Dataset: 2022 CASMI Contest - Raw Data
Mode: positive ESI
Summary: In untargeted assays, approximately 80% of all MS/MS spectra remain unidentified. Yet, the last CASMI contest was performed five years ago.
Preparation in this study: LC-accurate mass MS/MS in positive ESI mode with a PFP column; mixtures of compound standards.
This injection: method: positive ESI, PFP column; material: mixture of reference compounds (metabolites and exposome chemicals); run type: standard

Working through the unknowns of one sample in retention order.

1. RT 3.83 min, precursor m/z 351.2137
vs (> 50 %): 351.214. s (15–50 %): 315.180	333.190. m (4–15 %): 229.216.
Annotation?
Ion formula C18H32NaO5+; adduct and structure open. This ion alone may not settle the call.

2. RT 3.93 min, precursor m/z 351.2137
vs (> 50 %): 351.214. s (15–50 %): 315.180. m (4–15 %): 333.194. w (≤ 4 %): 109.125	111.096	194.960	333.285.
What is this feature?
Ion formula C18H32NaO5+; adduct and structure open. This ion alone may not settle the call.

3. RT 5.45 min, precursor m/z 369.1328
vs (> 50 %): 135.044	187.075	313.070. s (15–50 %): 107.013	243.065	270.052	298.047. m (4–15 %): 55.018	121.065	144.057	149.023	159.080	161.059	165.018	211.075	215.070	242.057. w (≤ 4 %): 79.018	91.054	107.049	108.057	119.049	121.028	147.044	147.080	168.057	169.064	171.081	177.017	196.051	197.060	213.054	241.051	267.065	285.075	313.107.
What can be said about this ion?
Tentatively Anhydroicaritin, COc1ccc(-c2oc3c4c(cc(O)c3c(=O)c2O)OC(C)(C)CC4)cc1 or a related isomer (C21H20O6, [M+H]+). Confidence 0.67.
Candidates for C21H20O6 [M+H]+, with the chance of each: Icaritin, COc1ccc(-c2oc3c(CC=C(C)C)c(O)cc(O)c3c(=O)c2O)cc1, p=0.21; Anhydroicaritin, COc1ccc(-c2oc3c4c(cc(O)c3c(=O)c2O)OC(C)(C)CC4)cc1, p=0.17; not listed, p=0.62
Annotated peaks: 313.070 C17H13O6+ (C4H8 lost); 298.047 C16H10O6+•; 270.052 C15H10O5+•; 243.065 C14H11O4+ (C7H10O2 lost); 242.057 C14H10O4+•; 215.070 C13H11O3+ (C8H10O3 lost); 211.075 C14H11O2+ (C7H10O4 lost); 187.075 C12H11O2+ (C9H10O4 lost); 165.018 C8H5O4+; 161.059 C10H9O2+; 159.080 C11H11O+; 149.023 C8H5O3+; 135.044 C8H7O2+; 121.065 C8H9O+; 55.018 C3H3O+

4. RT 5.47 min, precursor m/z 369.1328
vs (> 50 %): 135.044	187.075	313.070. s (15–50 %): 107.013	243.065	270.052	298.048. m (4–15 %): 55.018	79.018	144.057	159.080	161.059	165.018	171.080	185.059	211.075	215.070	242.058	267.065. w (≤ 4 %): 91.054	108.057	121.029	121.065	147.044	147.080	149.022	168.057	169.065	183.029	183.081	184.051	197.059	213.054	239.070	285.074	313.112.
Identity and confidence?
Tentatively Anhydroicaritin, COc1ccc(-c2oc3c4c(cc(O)c3c(=O)c2O)OC(C)(C)CC4)cc1 or a related isomer (C21H20O6, [M+H]+). Confidence 0.67.
Candidates for C21H20O6 [M+H]+, with the chance of each: Icaritin, COc1ccc(-c2oc3c(CC=C(C)C)c(O)cc(O)c3c(=O)c2O)cc1, p=0.21; Anhydroicaritin, COc1ccc(-c2oc3c4c(cc(O)c3c(=O)c2O)OC(C)(C)CC4)cc1, p=0.17; not listed, p=0.62
Annotated peaks: 313.070 C17H13O6+ (C4H8 lost); 298.048 C16H10O6+•; 270.052 C15H10O5+•; 267.065 C16H11O4+ (C5H10O2 lost); 243.065 C14H11O4+ (C7H10O2 lost); 242.058 C14H10O4+•; 215.070 C13H11O3+ (C8H10O3 lost); 211.075 C14H11O2+ (C7H10O4 lost); 187.075 C12H11O2+ (C9H10O4 lost); 185.059 C12H9O2+ (C9H12O4 lost); 171.080 C12H11O+ (C9H10O5 lost); 165.018 C8H5O4+; 161.059 C10H9O2+; 159.080 C11H11O+; 135.044 C8H7O2+; 79.018 C5H3O+; 55.018 C3H3O+

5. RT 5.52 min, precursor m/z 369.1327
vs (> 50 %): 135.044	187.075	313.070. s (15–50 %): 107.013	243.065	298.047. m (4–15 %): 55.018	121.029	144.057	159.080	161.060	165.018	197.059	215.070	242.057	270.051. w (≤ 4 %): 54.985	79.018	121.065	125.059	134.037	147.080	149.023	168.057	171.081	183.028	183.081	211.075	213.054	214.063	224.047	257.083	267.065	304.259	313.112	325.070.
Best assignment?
Tentatively Anhydroicaritin, COc1ccc(-c2oc3c4c(cc(O)c3c(=O)c2O)OC(C)(C)CC4)cc1 or a related isomer (C21H20O6, [M+H]+). Class: Flavonoids. Confidence 0.67.
Candidates for C21H20O6 [M+H]+, with the chance of each: Icaritin, COc1ccc(-c2oc3c(CC=C(C)C)c(O)cc(O)c3c(=O)c2O)cc1, p=0.21; Anhydroicaritin, COc1ccc(-c2oc3c4c(cc(O)c3c(=O)c2O)OC(C)(C)CC4)cc1, p=0.17; not listed, p=0.62
Annotated peaks: 313.070 C17H13O6+ (C4H8 lost); 298.047 C16H10O6+•; 270.051 C15H10O5+•; 243.065 C14H11O4+ (C7H10O2 lost); 215.070 C13H11O3+ (C8H10O3 lost); 197.059 C13H9O2+ (C8H12O4 lost); 187.075 C12H11O2+ (C9H10O4 lost); 165.018 C8H5O4+; 161.060 C10H9O2+; 159.080 C11H11O+; 135.044 C8H7O2+; 121.029 C7H5O2+; 55.018 C3H3O+

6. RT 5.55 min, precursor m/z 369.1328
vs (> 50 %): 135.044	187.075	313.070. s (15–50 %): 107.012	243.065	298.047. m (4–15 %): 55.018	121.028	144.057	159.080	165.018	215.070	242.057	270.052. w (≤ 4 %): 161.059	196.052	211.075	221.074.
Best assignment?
Tentatively Anhydroicaritin, COc1ccc(-c2oc3c4c(cc(O)c3c(=O)c2O)OC(C)(C)CC4)cc1 or a related isomer (C21H20O6, [M+H]+). Class: Flavonoids. Confidence 0.67.
Candidates for C21H20O6 [M+H]+, with the chance of each: Icaritin, COc1ccc(-c2oc3c(CC=C(C)C)c(O)cc(O)c3c(=O)c2O)cc1, p=0.21; Anhydroicaritin, COc1ccc(-c2oc3c4c(cc(O)c3c(=O)c2O)OC(C)(C)CC4)cc1, p=0.17; not listed, p=0.62
Annotated peaks: 313.070 C17H13O6+ (C4H8 lost); 298.047 C16H10O6+•; 270.052 C15H10O5+•; 243.065 C14H11O4+ (C7H10O2 lost); 215.070 C13H11O3+ (C8H10O3 lost); 187.075 C12H11O2+ (C9H10O4 lost); 165.018 C8H5O4+; 159.080 C11H11O+; 135.044 C8H7O2+; 121.028 C7H5O2+; 55.018 C3H3O+

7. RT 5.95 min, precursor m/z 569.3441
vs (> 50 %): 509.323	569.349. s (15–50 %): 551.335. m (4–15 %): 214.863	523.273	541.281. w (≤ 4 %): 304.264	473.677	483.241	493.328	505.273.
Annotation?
Mass differences fit H2O to 551.335, C2H4O2 to 509.323. Formula candidates: C27H54O10P+ (score 0.77, explains 52%). If right, neutral C27H53O10P, [M+H]+. Assuming C27H54O10P+: fragment formulas: 551.335 C27H52O9P+, 509.323 C25H50O8P+. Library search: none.

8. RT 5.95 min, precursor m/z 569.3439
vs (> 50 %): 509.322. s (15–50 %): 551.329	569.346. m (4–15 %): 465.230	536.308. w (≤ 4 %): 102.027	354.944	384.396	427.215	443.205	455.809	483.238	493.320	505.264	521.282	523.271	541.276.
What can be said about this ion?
Likely formula C32H50O7 ([M+Na]+, ion C32H50NaO7+). This scan alone may not settle the call. Confidence 0.87.
Annotated peaks: 569.346 precursor; 509.322 C30H46NaO5+ (C2H4O2 lost)

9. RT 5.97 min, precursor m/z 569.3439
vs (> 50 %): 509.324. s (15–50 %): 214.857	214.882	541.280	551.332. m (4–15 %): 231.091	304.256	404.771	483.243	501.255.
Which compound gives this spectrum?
Likely formula C32H50O7 ([M+Na]+, ion C32H50NaO7+).

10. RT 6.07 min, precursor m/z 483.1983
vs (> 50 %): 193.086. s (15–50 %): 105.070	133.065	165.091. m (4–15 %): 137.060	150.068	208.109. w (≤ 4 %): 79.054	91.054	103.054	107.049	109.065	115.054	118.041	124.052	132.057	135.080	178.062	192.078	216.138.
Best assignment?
[M+Na]+ of C25H32O8; best candidate, uncertain: C=CCc1cc(OC)c(OC(C)C(OC(C)=O)c2cc(OC)c(OC)c(OC)c2)c(OC)c1. Confidence 0.68.
Candidates for C25H32O8 [M+Na]+, with the chance of each: C=CCc1cc(OC)c(OC(C)C(OC(C)=O)c2cc(OC)c(OC)c(OC)c2)c(OC)c1, p=0.68; not listed, p=0.32
Annotated peaks: 193.086 C11H13O3+; 165.091 C10H13O2+; 150.068 C9H10O2+•; 137.060 C8H9O2+; 133.065 C9H9O+; 105.070 C8H9+

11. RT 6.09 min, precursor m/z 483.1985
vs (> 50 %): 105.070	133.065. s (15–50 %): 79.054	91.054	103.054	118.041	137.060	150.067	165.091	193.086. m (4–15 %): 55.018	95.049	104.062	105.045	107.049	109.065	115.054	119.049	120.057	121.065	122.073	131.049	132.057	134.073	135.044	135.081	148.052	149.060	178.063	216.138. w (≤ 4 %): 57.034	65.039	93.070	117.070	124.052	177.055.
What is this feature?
[M+Na]+ of C25H32O8; best candidate, uncertain: C=CCc1cc(OC)c(OC(C)C(OC(C)=O)c2cc(OC)c(OC)c(OC)c2)c(OC)c1. Confidence 0.58.
Candidates for C25H32O8 [M+Na]+, with the chance of each: C=CCc1cc(OC)c(OC(C)C(OC(C)=O)c2cc(OC)c(OC)c(OC)c2)c(OC)c1, p=0.58; not listed, p=0.42
Annotated peaks: 193.086 C11H13O3+; 165.091 C10H13O2+; 150.067 C9H10O2+•; 149.060 C9H9O2+; 137.060 C8H9O2+; 135.081 C9H11O+; 135.044 C8H7O2+; 133.065 C9H9O+; 131.049 C9H7O+; 122.073 C8H10O+•; 121.065 C8H9O+; 119.049 C8H7O+; 118.041 C8H6O+•; 115.054 C9H7+; 109.065 C7H9O+; 107.049 C7H7O+; 105.070 C8H9+; 103.054 C8H7+; 95.049 C6H7O+; 91.054 C7H7+; 79.054 C6H7+; 55.018 C3H3O+

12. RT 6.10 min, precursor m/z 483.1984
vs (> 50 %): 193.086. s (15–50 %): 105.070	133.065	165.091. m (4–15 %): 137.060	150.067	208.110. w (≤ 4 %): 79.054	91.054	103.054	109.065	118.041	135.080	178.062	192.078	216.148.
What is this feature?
[M+Na]+ of C25H32O8; best candidate, uncertain: C=CCc1cc(OC)c(OC(C)C(OC(C)=O)c2cc(OC)c(OC)c(OC)c2)c(OC)c1. Class: Benzene and substituted derivatives. Confidence 0.68.
Candidates for C25H32O8 [M+Na]+, with the chance of each: C=CCc1cc(OC)c(OC(C)C(OC(C)=O)c2cc(OC)c(OC)c(OC)c2)c(OC)c1, p=0.68; not listed, p=0.32
Annotated peaks: 193.086 C11H13O3+; 165.091 C10H13O2+; 150.067 C9H10O2+•; 137.060 C8H9O2+; 133.065 C9H9O+; 105.070 C8H9+

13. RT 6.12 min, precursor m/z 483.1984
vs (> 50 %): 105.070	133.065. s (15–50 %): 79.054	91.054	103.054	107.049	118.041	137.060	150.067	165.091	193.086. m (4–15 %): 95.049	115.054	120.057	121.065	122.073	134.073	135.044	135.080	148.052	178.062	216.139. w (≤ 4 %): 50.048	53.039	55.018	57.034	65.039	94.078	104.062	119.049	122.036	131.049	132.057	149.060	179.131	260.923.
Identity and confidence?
[M+Na]+ of C25H32O8; best candidate, uncertain: C=CCc1cc(OC)c(OC(C)C(OC(C)=O)c2cc(OC)c(OC)c(OC)c2)c(OC)c1. Confidence 0.58.
Candidates for C25H32O8 [M+Na]+, with the chance of each: C=CCc1cc(OC)c(OC(C)C(OC(C)=O)c2cc(OC)c(OC)c(OC)c2)c(OC)c1, p=0.58; not listed, p=0.42
Annotated peaks: 193.086 C11H13O3+; 165.091 C10H13O2+; 150.067 C9H10O2+•; 148.052 C9H8O2+•; 137.060 C8H9O2+; 135.080 C9H11O+; 135.044 C8H7O2+; 133.065 C9H9O+; 122.073 C8H10O+•; 121.065 C8H9O+; 120.057 C8H8O+•; 118.041 C8H6O+•; 115.054 C9H7+; 107.049 C7H7O+; 105.070 C8H9+; 103.054 C8H7+; 95.049 C6H7O+; 91.054 C7H7+; 79.054 C6H7+

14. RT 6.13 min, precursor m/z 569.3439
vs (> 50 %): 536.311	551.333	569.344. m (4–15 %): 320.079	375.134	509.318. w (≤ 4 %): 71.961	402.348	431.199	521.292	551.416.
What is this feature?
Likely formula C32H50O7 ([M+Na]+, ion C32H50NaO7+). This scan alone may not settle the call. Confidence 0.87.
Annotated peaks: 569.344 precursor; 551.333 C32H48NaO6+ (H2O lost)

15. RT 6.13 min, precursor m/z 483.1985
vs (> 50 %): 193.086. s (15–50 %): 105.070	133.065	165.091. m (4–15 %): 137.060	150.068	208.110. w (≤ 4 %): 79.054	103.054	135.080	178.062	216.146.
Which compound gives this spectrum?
[M+Na]+ of C25H32O8; best candidate, uncertain: C=CCc1cc(OC)c(OC(C)C(OC(C)=O)c2cc(OC)c(OC)c(OC)c2)c(OC)c1. Confidence 0.68.
Candidates for C25H32O8 [M+Na]+, with the chance of each: C=CCc1cc(OC)c(OC(C)C(OC(C)=O)c2cc(OC)c(OC)c(OC)c2)c(OC)c1, p=0.68; not listed, p=0.32
Annotated peaks: 193.086 C11H13O3+; 165.091 C10H13O2+; 150.068 C9H10O2+•; 137.060 C8H9O2+; 133.065 C9H9O+; 105.070 C8H9+

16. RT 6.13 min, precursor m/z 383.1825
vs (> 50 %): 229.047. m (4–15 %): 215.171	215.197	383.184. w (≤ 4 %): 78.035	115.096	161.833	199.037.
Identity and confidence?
Tentative composition C21H28NaO5+. Confidence 0.77.
Candidates for C21H28O5 [M+Na]+, with the chance of each: COc1c(C)c2c(c(O)c1CC=C(C)CCCC(C)C(C)=O)C(=O)OC2, p=0.27; C=C(O)C(C)CCCC(C)=CCc1c(O)c2c(c(C)c1OC)COC2=O, p=0.05; COc1c(C)c2c(c(O)c1CC=C(C)CCC=C(C)CCO)C(=O)OC2, p=0.03; not listed, p=0.65
Annotated peaks: 383.184 precursor; 229.047 C11H10NaO4+ (C10H18O lost)
